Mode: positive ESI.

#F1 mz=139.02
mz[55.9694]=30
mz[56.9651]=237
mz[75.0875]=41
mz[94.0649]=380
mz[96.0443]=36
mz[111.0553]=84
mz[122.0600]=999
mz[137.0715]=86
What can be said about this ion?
Unassigned. It comes off at 0.2 min.

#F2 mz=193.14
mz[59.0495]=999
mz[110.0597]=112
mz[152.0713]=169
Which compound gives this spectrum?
No confident match or formula. It comes off at 0.6 min.

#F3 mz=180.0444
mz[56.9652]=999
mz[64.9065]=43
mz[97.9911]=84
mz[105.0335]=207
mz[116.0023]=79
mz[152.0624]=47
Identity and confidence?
Probably not a sample metabolite as such: calcium adduct ion, CaC6H10N3O+. Estimated probability 0.90. It comes off at 0.7 min.

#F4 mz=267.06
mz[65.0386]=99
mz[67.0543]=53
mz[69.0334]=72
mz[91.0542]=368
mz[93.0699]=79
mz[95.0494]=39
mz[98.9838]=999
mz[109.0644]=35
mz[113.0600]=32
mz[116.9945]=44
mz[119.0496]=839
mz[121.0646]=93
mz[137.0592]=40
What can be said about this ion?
Fragments with one fitting formula: 69.0334 C4H5O+, 67.0543 C5H7+, 65.0386 C5H5+. It comes off at 3.8 min.

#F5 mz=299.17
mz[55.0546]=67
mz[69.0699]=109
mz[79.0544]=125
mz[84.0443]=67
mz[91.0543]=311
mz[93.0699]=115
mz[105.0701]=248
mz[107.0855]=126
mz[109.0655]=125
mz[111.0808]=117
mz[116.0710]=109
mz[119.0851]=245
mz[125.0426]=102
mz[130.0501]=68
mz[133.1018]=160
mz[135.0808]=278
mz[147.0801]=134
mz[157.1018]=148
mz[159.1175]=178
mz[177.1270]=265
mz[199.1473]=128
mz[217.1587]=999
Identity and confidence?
Fragments with one fitting formula: 130.0501 C5H8NO3+, 116.0710 C5H10NO2+, 93.0699 C7H9+, 91.0543 C7H7+, 84.0443 C4H6NO+, 79.0544 C6H7+, 69.0699 C5H9+, 55.0546 C4H7+. Possible markers: 91.0543 (benzyl or tropylium). It comes off at 4.4 min.

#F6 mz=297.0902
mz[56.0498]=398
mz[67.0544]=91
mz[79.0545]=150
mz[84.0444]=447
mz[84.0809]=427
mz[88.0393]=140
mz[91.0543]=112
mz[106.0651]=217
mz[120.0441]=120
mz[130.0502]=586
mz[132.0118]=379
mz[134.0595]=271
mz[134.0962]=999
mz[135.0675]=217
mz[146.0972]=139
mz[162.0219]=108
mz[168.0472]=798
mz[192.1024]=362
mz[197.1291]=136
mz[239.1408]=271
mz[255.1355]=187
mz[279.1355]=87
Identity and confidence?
Fragments with one fitting formula: 134.0962 C9H12N+, 130.0502 C5H8NO3+, 106.0651 C7H8N+, 91.0543 C7H7+, 88.0393 C3H6NO2+, 84.0809 C5H10N+, 84.0444 C4H6NO+, 79.0545 C6H7+, 67.0544 C5H7+, 56.0498 C3H6N+. Possible markers: 84.0809 (lysine or pipecolate immonium), 84.0444 (glutamate or glutamine fragment). It comes off at 4.5 min.

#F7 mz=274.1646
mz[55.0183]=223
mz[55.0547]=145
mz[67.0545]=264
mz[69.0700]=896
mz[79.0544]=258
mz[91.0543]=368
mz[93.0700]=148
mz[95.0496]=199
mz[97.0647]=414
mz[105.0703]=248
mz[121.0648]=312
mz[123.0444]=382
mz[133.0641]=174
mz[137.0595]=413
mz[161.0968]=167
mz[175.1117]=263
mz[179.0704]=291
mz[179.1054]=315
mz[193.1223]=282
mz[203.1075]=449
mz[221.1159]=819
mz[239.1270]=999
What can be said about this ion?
Fragments with one fitting formula: 105.0703 C8H9+, 97.0647 C6H9O+, 95.0496 C6H7O+, 93.0700 C7H9+, 79.0544 C6H7+, 69.0700 C5H9+, 67.0545 C5H7+, 55.0547 C4H7+, 55.0183 C3H3O+. It comes off at 4.5 min.

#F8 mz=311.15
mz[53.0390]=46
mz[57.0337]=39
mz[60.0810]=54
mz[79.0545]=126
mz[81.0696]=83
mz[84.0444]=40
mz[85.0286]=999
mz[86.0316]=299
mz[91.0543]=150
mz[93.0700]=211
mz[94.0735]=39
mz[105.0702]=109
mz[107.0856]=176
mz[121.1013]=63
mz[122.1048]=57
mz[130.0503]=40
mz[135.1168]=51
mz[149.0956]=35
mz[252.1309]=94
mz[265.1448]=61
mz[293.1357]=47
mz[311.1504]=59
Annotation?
Fragments with one fitting formula: 135.1168 C10H15+, 121.1013 C9H13+, 107.0856 C8H11+, 105.0702 C8H9+, 93.0700 C7H9+, 91.0543 C7H7+, 85.0286 C4H5O2+, 81.0696 C6H9+, 79.0545 C6H7+, 60.0810 C3H10N+. Possible markers: 91.0543 (benzyl or tropylium), 85.0286 (the acylcarnitine marker). It comes off at 4.6 min.

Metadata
Organism: Homo sapiens
Acquired on: Q Exactive
Preparation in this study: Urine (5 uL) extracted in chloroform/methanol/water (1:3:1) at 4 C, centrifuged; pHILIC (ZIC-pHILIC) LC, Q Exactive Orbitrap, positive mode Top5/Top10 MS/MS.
Sample metadata: extract: chloroform/methanol/water (1:3:1); smoking: NonSmoker; method: pHILIC, Q Exactive, positive mode MS/MS; material: urine; clinical group: resistant hypertension patients
Study: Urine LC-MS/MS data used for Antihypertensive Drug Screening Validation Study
